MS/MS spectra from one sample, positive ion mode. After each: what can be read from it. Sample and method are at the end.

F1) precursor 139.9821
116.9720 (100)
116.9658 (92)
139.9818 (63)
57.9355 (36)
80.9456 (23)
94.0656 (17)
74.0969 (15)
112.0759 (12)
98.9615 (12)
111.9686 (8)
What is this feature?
Reads as inorganic or metal-containing ion. RT 92 s.

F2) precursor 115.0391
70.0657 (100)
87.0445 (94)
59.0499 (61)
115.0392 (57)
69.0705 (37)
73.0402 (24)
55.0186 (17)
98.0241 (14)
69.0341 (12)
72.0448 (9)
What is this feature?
Precursor loses CO to 87.0445, CH2O2 to 69.0341, C2H4O2 to 55.0186. Low-mass fragments fit 87.0445 C4H7O2+, 73.0402 C2H5N2O+, 69.0341 C4H5O+, 59.0499 C3H7O+, 55.0186 C3H3O+. RT 70 s.

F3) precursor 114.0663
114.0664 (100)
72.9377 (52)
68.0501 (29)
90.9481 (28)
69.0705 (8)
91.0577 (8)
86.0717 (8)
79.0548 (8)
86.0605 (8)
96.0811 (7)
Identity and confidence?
Ion formula probably C4H8N3O+. RT 98 s.

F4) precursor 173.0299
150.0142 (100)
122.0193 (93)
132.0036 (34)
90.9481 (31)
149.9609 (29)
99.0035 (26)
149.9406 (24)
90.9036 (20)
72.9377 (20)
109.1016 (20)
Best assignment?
Reads as inorganic or metal-containing ion. This scan alone may not settle the call. RT 101 s.

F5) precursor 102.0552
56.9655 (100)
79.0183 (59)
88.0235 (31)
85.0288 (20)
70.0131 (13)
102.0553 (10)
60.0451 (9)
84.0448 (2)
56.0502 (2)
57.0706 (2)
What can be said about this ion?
Ion formula probably C4H8NO2+. Much of the strong signal is not assigned to this ion. RT 97 s.

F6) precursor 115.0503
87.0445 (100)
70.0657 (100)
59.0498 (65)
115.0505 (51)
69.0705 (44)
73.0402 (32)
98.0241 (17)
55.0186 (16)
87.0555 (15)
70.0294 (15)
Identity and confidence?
Precursor loses NH3 to 98.0241, CO to 87.0555, C2H2O to 73.0402, CH3NO to 70.0294. Low-mass fragments fit 98.0241 C4H4NO2+, 87.0555 C3H7N2O+, 87.0445 C4H7O2+, 73.0402 C2H5N2O+, 70.0294 C3H4NO+, 59.0498 C3H7O+, 55.0186 C3H3O+. RT 105 s.

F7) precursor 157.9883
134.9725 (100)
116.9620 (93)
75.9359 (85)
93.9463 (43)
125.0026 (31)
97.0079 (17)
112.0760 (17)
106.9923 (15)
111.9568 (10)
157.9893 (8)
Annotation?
Unassigned. RT 78 s.

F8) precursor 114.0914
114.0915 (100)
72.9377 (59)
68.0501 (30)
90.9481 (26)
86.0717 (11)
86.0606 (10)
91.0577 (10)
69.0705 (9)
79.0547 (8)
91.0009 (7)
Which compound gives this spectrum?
Ion C6H12NO+, likely [M+H]+ of C6H11NO; structure open. RT 105 s.

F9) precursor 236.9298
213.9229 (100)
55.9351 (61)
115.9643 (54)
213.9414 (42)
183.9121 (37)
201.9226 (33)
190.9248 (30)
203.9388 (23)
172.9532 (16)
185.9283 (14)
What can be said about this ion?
Reads as inorganic or metal-containing ion. RT 78 s.

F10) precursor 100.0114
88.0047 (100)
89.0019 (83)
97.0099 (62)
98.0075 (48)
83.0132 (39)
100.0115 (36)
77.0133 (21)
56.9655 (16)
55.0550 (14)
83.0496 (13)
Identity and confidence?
No confident match or formula. RT 94 s.

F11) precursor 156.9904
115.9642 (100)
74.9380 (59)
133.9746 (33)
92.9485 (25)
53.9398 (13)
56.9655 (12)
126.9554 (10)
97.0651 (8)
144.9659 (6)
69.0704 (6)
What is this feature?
Reads as inorganic or metal-containing ion. RT 75 s.

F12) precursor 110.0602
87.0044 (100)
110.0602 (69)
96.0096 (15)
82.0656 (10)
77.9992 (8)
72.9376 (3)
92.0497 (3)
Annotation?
Ion formula probably C6H8NO+. Much of the strong signal is not assigned to this ion. RT 74 s.

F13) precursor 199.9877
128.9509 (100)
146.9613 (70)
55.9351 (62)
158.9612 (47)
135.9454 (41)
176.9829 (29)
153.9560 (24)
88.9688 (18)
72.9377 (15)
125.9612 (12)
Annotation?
Reads as inorganic or metal-containing ion. RT 91 s.

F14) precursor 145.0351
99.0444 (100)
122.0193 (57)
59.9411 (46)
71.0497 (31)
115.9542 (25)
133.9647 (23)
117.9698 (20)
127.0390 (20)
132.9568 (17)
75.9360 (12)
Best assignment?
No annotation. RT 102 s.

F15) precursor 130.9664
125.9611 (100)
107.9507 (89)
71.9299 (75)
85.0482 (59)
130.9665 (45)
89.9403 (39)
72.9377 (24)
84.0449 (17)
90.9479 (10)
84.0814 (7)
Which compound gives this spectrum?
Reads as inorganic or metal-containing ion. RT 92 s.

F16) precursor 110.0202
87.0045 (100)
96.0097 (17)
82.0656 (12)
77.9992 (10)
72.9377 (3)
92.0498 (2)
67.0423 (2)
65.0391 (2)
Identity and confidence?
Reads as magnesium adduct ion (MgC2H4N3O+). This scan alone may not settle the call. RT 76 s.

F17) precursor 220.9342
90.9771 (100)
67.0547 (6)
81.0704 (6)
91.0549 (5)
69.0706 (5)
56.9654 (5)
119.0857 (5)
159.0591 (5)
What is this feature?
Not annotated. RT 71 s.

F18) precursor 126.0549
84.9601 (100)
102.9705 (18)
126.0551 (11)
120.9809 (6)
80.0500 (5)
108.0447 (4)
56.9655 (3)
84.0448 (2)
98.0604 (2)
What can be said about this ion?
Composition C6H8NO2+; not identified further. Much of the strong signal is not assigned to this ion. RT 74 s.

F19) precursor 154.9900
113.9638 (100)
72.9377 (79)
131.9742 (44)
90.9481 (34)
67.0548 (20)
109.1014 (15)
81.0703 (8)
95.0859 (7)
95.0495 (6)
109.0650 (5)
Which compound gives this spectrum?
Reads as inorganic or metal-containing ion. RT 75 s.

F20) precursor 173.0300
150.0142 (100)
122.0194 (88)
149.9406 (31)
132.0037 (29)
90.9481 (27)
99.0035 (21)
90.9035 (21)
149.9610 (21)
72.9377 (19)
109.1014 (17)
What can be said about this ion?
Reads as inorganic or metal-containing ion. This scan alone may not settle the call. RT 78 s.

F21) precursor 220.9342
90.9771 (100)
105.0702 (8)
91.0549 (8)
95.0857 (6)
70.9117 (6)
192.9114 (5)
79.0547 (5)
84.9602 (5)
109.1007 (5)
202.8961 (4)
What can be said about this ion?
Unassigned. RT 94 s.

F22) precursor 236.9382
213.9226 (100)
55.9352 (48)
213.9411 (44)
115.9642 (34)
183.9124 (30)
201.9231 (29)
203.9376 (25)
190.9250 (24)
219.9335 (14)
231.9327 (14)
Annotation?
Reads as inorganic or metal-containing ion. RT 85 s.

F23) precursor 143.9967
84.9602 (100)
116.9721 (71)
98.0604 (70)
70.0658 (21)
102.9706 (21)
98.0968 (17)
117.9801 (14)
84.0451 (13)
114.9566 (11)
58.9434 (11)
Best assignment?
No confident match or formula. RT 87 s.

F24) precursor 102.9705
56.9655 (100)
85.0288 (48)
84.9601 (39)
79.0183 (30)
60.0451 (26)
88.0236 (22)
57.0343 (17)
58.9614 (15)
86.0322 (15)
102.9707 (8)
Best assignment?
Precursor loses H2O to 84.9601, CH2O2 to 56.9655. RT 99 s.

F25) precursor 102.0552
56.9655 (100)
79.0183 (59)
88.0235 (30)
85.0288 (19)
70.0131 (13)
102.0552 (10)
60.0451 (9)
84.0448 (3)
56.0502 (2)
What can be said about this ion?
Ion formula probably C4H8NO2+. Much of the strong signal is not assigned to this ion. RT 74 s.

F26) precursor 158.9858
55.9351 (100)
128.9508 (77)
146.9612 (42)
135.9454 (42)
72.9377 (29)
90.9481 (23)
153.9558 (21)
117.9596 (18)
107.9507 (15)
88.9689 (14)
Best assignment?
Reads as inorganic or metal-containing ion. RT 72 s.

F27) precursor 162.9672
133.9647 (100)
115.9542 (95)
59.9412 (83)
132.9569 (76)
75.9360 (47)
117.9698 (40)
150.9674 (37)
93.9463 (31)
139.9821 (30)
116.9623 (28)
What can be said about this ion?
Reads as inorganic or metal-containing ion. RT 103 s.

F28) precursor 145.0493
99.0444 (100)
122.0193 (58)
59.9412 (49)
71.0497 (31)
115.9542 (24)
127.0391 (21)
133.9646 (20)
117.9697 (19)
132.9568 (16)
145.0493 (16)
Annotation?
Composition C6H9O4+; not identified further. Much of the strong signal is not assigned to this ion. RT 100 s.

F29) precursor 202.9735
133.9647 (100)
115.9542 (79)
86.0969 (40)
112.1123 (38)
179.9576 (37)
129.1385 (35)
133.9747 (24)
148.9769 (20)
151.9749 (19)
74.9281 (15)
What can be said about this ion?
Unknown. RT 99 s.

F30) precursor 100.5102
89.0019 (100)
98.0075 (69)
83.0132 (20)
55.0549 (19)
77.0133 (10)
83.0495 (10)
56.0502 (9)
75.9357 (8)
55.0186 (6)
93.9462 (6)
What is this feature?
Unknown. RT 74 s.

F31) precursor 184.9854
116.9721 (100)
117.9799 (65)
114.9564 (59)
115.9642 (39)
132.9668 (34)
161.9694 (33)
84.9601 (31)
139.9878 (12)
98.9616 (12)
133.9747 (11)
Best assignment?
Reads as inorganic or metal-containing ion. RT 95 s.

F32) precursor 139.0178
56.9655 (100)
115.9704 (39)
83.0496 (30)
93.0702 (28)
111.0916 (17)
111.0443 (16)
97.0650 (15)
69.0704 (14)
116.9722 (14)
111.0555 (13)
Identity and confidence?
No annotation. RT 80 s.

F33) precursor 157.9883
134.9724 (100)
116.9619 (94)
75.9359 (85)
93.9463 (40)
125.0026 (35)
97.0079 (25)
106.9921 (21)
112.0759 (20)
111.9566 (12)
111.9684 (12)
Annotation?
Not annotated. RT 101 s.

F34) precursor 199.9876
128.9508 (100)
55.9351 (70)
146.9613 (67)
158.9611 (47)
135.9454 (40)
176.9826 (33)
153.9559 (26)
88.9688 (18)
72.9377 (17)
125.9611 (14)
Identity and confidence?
Reads as inorganic or metal-containing ion. RT 69 s.

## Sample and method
Acquired on: Q Exactive Plus
Method: positive mode, C8 column, Q Exactive Plus
Run type: pooled QC
Project: Leishmania-8-13-2020-Hamster-liver-gut-spleen-negative
